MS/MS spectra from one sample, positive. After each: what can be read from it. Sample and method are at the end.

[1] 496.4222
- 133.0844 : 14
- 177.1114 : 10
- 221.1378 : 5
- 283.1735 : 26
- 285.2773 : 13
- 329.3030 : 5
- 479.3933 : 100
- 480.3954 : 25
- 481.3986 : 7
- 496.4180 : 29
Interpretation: [M+NH4]+ of C26H54O7; a weak lead is 3,6,9,12,15,18-Hexaoxadotriacontan-1-ol, CCCCCCCCCCCCCCOCCOCCOCCOCCOCCOCCO or something close to it. Likely class: Organooxygen compounds. Estimated probability 0.66. Retention time: 441 s.
Chance of each structure for C26H54O7 [M+NH4]+: 3,6,9,12,15,18-Hexaoxadotriacontan-1-ol, CCCCCCCCCCCCCCOCCOCCOCCOCCOCCOCCO, p=66%; not listed, p=34%
Peak formulas, by exact mass: 283.1735 C12H27O7+; 479.3933 C26H55O7+; 496.4180 C26H58NO7+ precursor

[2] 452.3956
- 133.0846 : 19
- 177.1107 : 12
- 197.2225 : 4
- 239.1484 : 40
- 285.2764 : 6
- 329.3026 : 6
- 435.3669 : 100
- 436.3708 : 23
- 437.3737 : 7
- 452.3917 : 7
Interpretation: [M+NH4]+ of C24H50O6; a weak lead is CCCCCCCCCCCCCCOCCOCCOCCOCCOCCO or something close to it. Estimated probability 0.64. Retention time: 442 s.
Chance of each structure for C24H50O6 [M+NH4]+: CCCCCCCCCCCCCCOCCOCCOCCOCCOCCO, p=64%; not listed, p=36%
Peak formulas, by exact mass: 239.1484 C10H23O6+; 435.3669 C24H51O6+; 452.3917 C24H54NO6+ precursor

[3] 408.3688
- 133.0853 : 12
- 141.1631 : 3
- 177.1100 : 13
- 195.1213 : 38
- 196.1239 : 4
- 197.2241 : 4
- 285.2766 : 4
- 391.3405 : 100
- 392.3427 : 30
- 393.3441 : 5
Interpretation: [M+NH4]+ of C22H46O5; a weak lead is 2-[2-[2-(2-tetradecoxyethoxy)ethoxy]ethoxy]ethanol, CCCCCCCCCCCCCCOCCOCCOCCOCCO or something close to it. Likely class: Organooxygen compounds. Estimated probability 0.61. Retention time: 444 s.
Chance of each structure for C22H46O5 [M+NH4]+: 2-[2-[2-(2-tetradecoxyethoxy)ethoxy]ethoxy]ethanol, CCCCCCCCCCCCCCOCCOCCOCCOCCO, p=61%; not listed, p=39%
Peak formulas, by exact mass: 195.1213 C8H19O5+; 391.3405 C22H47O5+

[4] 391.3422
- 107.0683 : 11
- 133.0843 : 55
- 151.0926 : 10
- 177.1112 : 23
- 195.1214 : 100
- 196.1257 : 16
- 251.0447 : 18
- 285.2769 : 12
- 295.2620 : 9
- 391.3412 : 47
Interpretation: Likely formula C22H46O5 ([M+H]+, ion C22H47O5+). Estimated probability 0.84. Retention time: 444 s.
Chance of each structure for C22H46O5 [M+H]+: 2-[2-[2-(2-tetradecoxyethoxy)ethoxy]ethoxy]ethanol, CCCCCCCCCCCCCCOCCOCCOCCOCCO, p=38%; 2-[2-[2-(2-tetradecan-6-yloxyethoxy)ethoxy]ethoxy]ethanol, CCCCCCCCC(CCCCC)OCCOCCOCCOCCO, p=8%; 2-[2-[2-(2-tetradecan-7-yloxyethoxy)ethoxy]ethoxy]ethanol, CCCCCCCC(CCCCCC)OCCOCCOCCOCCO, p=6%; not listed, p=48%
Peak formulas, by exact mass: 107.0683 C4H11O3+; 195.1214 C8H19O5+; 285.2769 C18H37O2+; 295.2620 C19H35O2+; 391.3412 C22H47O5+ precursor

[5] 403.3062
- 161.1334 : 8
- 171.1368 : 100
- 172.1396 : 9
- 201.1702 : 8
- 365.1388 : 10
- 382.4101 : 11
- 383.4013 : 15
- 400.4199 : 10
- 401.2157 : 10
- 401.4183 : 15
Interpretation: [M+H]+ of C22H42O6; a weak lead is Triethylene glycol bis(2-ethylhexanoate), CCCCC(CC)C(=O)OCCOCCOCCOC(=O)C(CC)CCCC or something close to it. Estimated probability 0.58. Retention time: 447 s.
Chance of each structure for C22H42O6 [M+H]+: Triethylene glycol bis(2-ethylhexanoate), CCCCC(CC)C(=O)OCCOCCOCCOC(=O)C(CC)CCCC, p=14%; not listed, p=86%
Peak formulas, by exact mass: 161.1334 C12H17+; 171.1368 C10H19O2+

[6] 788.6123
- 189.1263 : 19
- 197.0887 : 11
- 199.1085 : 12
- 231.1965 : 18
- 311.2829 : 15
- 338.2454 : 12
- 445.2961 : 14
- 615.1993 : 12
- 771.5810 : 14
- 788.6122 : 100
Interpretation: Tentative composition C40H86NO13+. This ion alone may not settle the call. Retention time: 448 s.

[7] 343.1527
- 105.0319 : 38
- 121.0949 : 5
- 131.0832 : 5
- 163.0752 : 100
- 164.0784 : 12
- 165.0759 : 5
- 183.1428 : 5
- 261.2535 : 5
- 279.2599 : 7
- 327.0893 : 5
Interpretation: Tentatively Di(propylene glycol) dibenzoate, CC(COCC(C)OC(=O)c1ccccc1)OC(=O)c1ccccc1 (C20H22O5, [M+H]+). This scan alone may not settle the call. Estimated probability 0.60. Retention time: 448 s.
Chance of each structure for C20H22O5 [M+H]+: Di(propylene glycol) dibenzoate, CC(COCC(C)OC(=O)c1ccccc1)OC(=O)c1ccccc1, p=60%; 2-(2-benzoyloxypropoxy)propyl benzoate, CC(COC(=O)c1ccccc1)OCC(C)OC(=O)c1ccccc1, p=7%; 3-(3-benzoyloxypropoxy)propyl benzoate, O=C(OCCCOCCCOC(=O)c1ccccc1)c1ccccc1, p=6%; 2-(1-benzoyloxypropan-2-yloxy)propyl benzoate, CC(COC(=O)c1ccccc1)OC(C)COC(=O)c1ccccc1, p=6%; not listed, p=21%
Peak formulas, by exact mass: 105.0319 C7H5O+; 131.0832 C10H11+; 163.0752 C10H11O2+; 165.0759 C6H13O5+

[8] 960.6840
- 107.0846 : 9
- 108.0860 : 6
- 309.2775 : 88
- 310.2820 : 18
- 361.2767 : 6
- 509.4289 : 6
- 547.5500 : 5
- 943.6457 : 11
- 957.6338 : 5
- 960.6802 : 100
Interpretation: Tentative composition C52H99NO12P+. This ion alone may not settle the call. Estimated probability 0.56. Retention time: 453 s.
Peak formulas, by exact mass: 107.0846 C8H11+; 309.2775 C20H37O2+; 960.6802 C52H99NO12P+ precursor

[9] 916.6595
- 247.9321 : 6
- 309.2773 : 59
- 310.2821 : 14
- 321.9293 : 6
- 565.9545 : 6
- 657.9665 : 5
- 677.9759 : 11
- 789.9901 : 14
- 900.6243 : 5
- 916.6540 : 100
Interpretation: Tentative composition C50H95NO11P+. This ion alone may not settle the call. Estimated probability 0.57. Retention time: 456 s.
Peak formulas, by exact mass: 309.2773 C20H37O2+; 900.6243 C49H91NO11P+; 916.6540 C50H95NO11P+ precursor

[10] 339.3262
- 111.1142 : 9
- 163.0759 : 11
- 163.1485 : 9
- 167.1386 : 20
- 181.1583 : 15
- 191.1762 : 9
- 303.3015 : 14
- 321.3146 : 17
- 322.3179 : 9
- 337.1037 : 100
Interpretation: Tentative composition C22H43O2+. Some main peaks are unassigned, so the spectrum may be mixed. Retention time: 457 s.

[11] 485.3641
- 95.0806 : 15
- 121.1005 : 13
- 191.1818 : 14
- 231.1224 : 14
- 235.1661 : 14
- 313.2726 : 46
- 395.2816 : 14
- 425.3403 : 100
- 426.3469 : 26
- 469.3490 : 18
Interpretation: Tentative composition C31H49O4+. Estimated probability 0.58. Retention time: 457 s.
Peak formulas, by exact mass: 121.1005 C9H13+; 235.1661 C15H23O2+; 313.2726 C19H37O3+; 425.3403 C29H45O2+

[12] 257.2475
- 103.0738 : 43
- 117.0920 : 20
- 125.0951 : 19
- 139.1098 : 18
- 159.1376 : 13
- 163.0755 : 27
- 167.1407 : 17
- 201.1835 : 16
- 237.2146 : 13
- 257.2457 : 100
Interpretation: Likely formula C16H32O2 ([M+H]+, ion C16H33O2+). Retention time: 458 s.

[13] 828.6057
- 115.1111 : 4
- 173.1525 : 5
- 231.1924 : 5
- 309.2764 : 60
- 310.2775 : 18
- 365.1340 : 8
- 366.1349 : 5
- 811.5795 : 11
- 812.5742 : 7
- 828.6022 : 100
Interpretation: [M+NH4]+ of C42H82O14; a weak lead is CCCCCCCCC=CCCCCCCCC(=O)OCCOCCOCCOCCOCCOCCOCCOCCOCCOCCOCCOCCO or something close to it. This scan alone may not settle the call. Estimated probability 0.51. Retention time: 458 s.
Chance of each structure for C42H82O14 [M+NH4]+: CCCCCCCCC=CCCCCCCCC(=O)OCCOCCOCCOCCOCCOCCOCCOCCOCCOCCOCCOCCO, p=51%; CCCCCCCCC=CCCCCCCCC(=O)C(O)COCCOCCOCCOCCOCCOCCOCCOCCOCCOCCOCCO, p=4%; not listed, p=45%
Peak formulas, by exact mass: 115.1111 C7H15O+; 173.1525 C10H21O2+; 231.1924 C13H27O3+; 309.2764 C20H37O2+; 811.5795 C42H83O14+; 812.5742 C41H82NO14+; 828.6022 C42H86NO14+ precursor

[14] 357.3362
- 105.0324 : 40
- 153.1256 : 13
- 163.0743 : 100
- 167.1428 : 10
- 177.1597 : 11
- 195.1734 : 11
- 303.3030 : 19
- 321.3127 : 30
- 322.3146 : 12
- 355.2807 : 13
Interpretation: Tentative composition C22H45O3+. Retention time: 458 s.

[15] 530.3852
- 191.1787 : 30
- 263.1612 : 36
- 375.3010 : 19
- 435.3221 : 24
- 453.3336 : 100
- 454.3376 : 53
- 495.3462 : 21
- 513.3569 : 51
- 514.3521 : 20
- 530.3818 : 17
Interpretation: Tentative composition C32H52NO5+. This scan alone may not settle the call. Estimated probability 0.81. Retention time: 458 s.
Chance of each structure for C32H48O5 [M+NH4]+: CC(=O)OC1CCC2(C)C(CCC3(C)C2C2OC2C24OC(=O)C5(CCC(C)(C)CC52)CCC34C)C1(C)C, p=6%; CC(=O)OC1CCC2(C)C(CCC3(C)C2CCC2C4C(C)C5(C)OC(=O)C4(CCC23C)CC5=O)C1(C)C, p=5%; CC(=O)OC1CCC2(C)C(CCC3(C)C2CC=C2C4CC5(C)C(=O)OC5C(O)C4(C)CCC23C)C1(C)C, p=4%; not listed, p=85%
Peak formulas, by exact mass: 191.1787 C14H23+; 263.1612 C16H23O3+; 435.3221 C30H43O2+; 453.3336 C30H45O3+; 495.3462 C32H47O4+; 513.3569 C32H49O5+; 514.3521 C31H48NO5+; 530.3818 C32H52NO5+ precursor

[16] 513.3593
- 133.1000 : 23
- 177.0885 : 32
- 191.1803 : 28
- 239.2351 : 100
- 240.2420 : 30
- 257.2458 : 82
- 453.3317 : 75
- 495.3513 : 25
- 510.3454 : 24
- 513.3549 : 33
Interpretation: Tentative composition C32H49O5+. Estimated probability 0.58. Retention time: 459 s.
Peak formulas, by exact mass: 133.1000 C10H13+; 177.0885 C11H13O2+; 191.1803 C14H23+; 239.2351 C16H31O+; 257.2458 C16H33O2+; 453.3317 C30H45O3+

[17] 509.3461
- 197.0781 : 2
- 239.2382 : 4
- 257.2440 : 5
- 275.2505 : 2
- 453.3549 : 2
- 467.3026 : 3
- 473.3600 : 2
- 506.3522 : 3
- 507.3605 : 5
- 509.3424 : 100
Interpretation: Tentative composition C27H50NaO7+. This ion alone may not settle the call. Retention time: 460 s.

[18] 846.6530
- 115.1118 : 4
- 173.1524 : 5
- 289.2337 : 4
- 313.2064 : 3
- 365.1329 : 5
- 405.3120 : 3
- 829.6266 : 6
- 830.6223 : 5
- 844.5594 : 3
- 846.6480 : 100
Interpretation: Tentative composition C43H92NO14+. This scan alone may not settle the call. Estimated probability 0.68. Retention time: 461 s.
Peak formulas, by exact mass: 115.1118 C7H15O+; 173.1524 C10H21O2+; 289.2337 C16H33O4+; 405.3120 C29H41O+; 829.6266 C43H89O14+; 830.6223 C42H88NO14+; 846.6480 C43H92NO14+ precursor

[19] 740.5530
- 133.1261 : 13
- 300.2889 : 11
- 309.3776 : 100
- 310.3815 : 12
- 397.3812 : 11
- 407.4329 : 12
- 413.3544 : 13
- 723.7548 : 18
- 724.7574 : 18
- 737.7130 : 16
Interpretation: Tentative composition C38H78NO12+. This scan alone may not settle the call. Some main peaks are unassigned, so the spectrum may be mixed. Retention time: 462 s.

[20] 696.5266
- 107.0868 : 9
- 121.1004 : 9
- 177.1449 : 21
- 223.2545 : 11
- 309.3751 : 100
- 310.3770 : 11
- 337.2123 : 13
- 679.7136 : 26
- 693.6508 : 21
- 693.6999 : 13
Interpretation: Tentative composition C36H74NO11+. This scan alone may not settle the call. Some main peaks are unassigned, so the spectrum may be mixed. Retention time: 463 s.

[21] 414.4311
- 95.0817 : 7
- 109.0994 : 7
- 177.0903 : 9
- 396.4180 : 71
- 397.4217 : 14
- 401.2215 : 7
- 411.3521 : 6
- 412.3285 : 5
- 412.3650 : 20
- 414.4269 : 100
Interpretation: Tentative composition C26H56NO2+. Estimated probability 0.60. Retention time: 463 s.
Peak formulas, by exact mass: 109.0994 C8H13+; 396.4180 C26H54NO+; 414.4269 C26H56NO2+ precursor

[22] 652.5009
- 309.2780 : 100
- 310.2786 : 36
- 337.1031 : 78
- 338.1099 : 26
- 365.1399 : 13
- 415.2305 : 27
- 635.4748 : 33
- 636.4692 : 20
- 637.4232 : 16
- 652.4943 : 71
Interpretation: The ion is C34H70NO10+. This scan alone may not settle the call. Retention time: 464 s.

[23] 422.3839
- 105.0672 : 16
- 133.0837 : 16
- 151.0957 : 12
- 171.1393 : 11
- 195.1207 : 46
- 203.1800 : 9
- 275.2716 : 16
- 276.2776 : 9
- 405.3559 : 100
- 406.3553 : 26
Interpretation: Tentative composition C23H52NO5+. This scan alone may not settle the call. Estimated probability 0.73. Retention time: 464 s.
Chance of each structure for C23H48O5 [M+NH4]+: 2-[2-[2-(2-pentadecoxyethoxy)ethoxy]ethoxy]ethanol, CCCCCCCCCCCCCCCOCCOCCOCCOCCO, p=27%; not listed, p=73%
Peak formulas, by exact mass: 151.0957 C6H15O4+; 195.1207 C8H19O5+; 203.1800 C15H23+; 275.2716 C20H35+; 405.3559 C23H49O5+

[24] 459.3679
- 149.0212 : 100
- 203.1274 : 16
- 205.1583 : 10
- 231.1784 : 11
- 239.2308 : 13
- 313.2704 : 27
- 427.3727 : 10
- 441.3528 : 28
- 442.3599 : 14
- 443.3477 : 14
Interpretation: Tentative composition C26H51O6+. This ion alone may not settle the call. Some main peaks are unassigned, so the spectrum may be mixed. Retention time: 464 s.

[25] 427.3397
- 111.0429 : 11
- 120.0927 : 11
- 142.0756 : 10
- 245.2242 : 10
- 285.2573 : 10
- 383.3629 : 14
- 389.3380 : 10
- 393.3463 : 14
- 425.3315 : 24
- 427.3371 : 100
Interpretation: Tentative composition C23H48NaO5+. This ion alone may not settle the call. Retention time: 465 s.

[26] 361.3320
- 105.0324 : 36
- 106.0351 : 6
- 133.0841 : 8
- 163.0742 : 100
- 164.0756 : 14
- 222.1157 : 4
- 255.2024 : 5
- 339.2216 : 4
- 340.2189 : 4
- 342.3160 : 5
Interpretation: Tentative composition C21H45O4+. This ion alone may not settle the call. Retention time: 465 s.

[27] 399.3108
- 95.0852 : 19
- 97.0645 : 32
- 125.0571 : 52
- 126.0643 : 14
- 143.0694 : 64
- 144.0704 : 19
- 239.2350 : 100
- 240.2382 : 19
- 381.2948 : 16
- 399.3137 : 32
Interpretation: Tentative composition C23H43O5+. Estimated probability 0.66. Retention time: 466 s.
Peak formulas, by exact mass: 95.0852 C7H11+; 97.0645 C6H9O+; 125.0571 C7H9O2+; 143.0694 C7H11O3+; 239.2350 C16H31O+; 381.2948 C23H41O4+

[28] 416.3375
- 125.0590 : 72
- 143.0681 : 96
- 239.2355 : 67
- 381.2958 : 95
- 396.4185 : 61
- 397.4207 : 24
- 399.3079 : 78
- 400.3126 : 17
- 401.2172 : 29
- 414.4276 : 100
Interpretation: Likely formula C23H42O5 ([M+NH4]+, ion C23H46NO5+). Estimated probability 0.93. Retention time: 466 s.
Peak formulas, by exact mass: 125.0590 C7H9O2+; 143.0681 C7H11O3+; 239.2355 C16H31O+; 381.2958 C23H41O4+; 399.3079 C23H43O5+

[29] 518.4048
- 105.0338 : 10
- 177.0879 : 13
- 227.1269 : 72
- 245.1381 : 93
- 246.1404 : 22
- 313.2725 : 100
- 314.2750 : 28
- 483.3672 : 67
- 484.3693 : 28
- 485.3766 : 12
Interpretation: Tentative composition C28H56NO7+. Retention time: 466 s.
Peak formulas, by exact mass: 105.0338 C7H5O+; 177.0879 C11H13O2+; 227.1269 C12H19O4+; 245.1381 C12H21O5+; 313.2725 C19H37O3+; 483.3672 C28H51O6+

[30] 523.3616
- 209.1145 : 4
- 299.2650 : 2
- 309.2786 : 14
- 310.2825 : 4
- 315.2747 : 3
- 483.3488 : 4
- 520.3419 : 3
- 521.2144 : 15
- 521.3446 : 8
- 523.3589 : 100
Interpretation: The ion is C28H52NaO7+. This ion alone may not settle the call. Retention time: 467 s.

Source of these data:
Sample origin: Homo sapiens
Instrument: maXis
Sample: material: skin swab
Dataset: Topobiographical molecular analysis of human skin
